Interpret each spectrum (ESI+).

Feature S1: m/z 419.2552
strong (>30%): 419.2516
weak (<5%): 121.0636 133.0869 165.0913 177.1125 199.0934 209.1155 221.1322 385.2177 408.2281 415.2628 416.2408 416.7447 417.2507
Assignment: Best ion formula, uncertain: C26H36NaO3+. This ion alone may not settle the call. tR 365 s.

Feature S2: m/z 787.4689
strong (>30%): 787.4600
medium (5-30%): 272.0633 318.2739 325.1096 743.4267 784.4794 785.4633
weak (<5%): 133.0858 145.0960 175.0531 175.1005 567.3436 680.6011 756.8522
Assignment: Best ion formula, uncertain: C36H76NaO12S2+. This spectrum alone may not be enough to confirm it. tR 372 s.

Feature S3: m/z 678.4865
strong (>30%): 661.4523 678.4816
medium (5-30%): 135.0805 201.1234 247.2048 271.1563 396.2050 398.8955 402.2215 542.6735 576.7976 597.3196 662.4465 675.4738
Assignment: Best ion formula, uncertain: C35H68NO11+. A better scan would help confirm this. tR 373 s.

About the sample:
Species: Cyanobacteria
Acquired on: maXis
Preparation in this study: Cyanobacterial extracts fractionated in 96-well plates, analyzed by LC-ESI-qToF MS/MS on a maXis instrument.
Run details: method: LC-ESI-qToF MS/MS, maXis
Project: Cyanobacteria
Accession: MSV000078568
